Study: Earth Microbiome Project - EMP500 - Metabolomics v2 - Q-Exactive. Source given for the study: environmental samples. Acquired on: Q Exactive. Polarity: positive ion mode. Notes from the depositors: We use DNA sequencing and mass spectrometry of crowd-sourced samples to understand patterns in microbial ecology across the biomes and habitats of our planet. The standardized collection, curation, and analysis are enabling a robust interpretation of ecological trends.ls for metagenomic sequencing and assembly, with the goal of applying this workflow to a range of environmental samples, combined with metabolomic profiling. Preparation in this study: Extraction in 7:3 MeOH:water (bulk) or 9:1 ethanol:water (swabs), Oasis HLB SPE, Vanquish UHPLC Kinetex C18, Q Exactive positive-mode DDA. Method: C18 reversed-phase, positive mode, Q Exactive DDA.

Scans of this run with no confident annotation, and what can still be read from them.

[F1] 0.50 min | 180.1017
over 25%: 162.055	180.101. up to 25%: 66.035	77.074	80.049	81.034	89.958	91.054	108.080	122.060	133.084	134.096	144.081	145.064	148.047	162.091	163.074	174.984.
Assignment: Composition C10H14NO2+; not identified further.

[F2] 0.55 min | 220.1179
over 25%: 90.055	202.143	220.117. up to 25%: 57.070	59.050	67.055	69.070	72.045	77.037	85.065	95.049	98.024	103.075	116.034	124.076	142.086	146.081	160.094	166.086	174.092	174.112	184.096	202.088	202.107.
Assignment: [M+H]+ of C9H17NO5, probably pantothenic acid, CC(C)(CO)C(O)C(=O)NCCC(=O)O. Estimated probability 0.85.
Possible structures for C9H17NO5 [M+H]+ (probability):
  0.85 pantothenic acid, CC(C)(CO)C(O)C(=O)NCCC(=O)O
  0.15 not listed
Peaks:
  220.117 C9H18NO5+ (precursor)
  202.107 C9H16NO4+ loss of H2O
  184.096 C9H14NO3+ loss of 2 H2O
  146.081 C6H12NO3+ loss of C3H6O2
  142.086 C7H12NO2+ loss of C2H6O3
  124.076 C7H10NO+ loss of C2H8O4
  116.034 C4H6NO3+ loss of C5H12O2
  103.075 C5H11O2+ loss of C4H7NO3
  98.024 C4H4NO2+ loss of C5H14O3
  95.049 C6H7O+ loss of C3H11NO4
  90.055 C3H8NO2+ loss of C6H10O3
  85.065 C5H9O+ loss of C4H9NO4
  72.045 C3H6NO+ loss of C6H12O4
  69.070 C5H9+ loss of C4H9NO5

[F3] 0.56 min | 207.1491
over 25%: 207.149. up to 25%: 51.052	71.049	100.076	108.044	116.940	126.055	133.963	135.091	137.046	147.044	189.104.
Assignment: Ion C12H19N2O+, likely [M+H]+ of C12H18N2O; structure open. Estimated probability 0.88.
Peaks:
  207.149 C12H19N2O+ (precursor)
  135.091 C8H11N2+ loss of C4H8O
  108.044 C6H6NO+ loss of C6H13N
  100.076 C5H10NO+ loss of C7H9N
  71.049 C4H7O+ loss of C8H12N2

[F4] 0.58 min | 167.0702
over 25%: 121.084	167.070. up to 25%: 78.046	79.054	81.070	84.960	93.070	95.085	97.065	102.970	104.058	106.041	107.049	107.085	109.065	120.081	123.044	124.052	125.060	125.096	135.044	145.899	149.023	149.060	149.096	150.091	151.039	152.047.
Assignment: Fragments with one fitting formula: 123.044 C7H7O2+, 109.065 C7H9O+, 107.085 C8H11+, 107.049 C7H7O+, 93.070 C7H9+, 81.070 C6H9+, 79.054 C6H7+. No confident formula. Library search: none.

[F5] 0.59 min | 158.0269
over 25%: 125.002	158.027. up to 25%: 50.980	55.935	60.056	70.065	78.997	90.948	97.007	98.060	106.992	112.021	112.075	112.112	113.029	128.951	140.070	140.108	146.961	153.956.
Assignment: Ion formula probably C6H8NO2S+. This spectrum alone may not be enough to confirm it.

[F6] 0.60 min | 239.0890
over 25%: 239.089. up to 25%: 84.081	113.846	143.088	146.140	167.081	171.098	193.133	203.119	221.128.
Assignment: Fragments with one fitting formula: 84.081 C5H10N+. Often a marker: 84.081 (lysine or pipecolate immonium); isomers are possible. No confident formula. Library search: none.

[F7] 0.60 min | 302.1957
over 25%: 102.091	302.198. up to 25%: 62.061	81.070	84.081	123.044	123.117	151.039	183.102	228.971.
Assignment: Ranked ion formulas (unconfirmed): C15H28NO5+ (79% of fragment height). Top candidate: [M+H]+ of C15H27NO5. Under C15H28NO5+: peaks explained: 183.102 C10H15O3+, 151.039 C8H7O3+, 123.117 C9H15+, 123.044 C7H7O2+, 102.091 C5H12NO+, 84.081 C5H10N+, 81.070 C6H9+, 62.061 C2H8NO+. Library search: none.

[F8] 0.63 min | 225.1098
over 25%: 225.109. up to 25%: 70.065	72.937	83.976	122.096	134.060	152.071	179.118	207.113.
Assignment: Fragments with one fitting formula: 152.071 C8H10NO2+, 70.065 C4H8N+. Often a marker: 70.065 (proline immonium); isomers are possible. No confident formula. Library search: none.
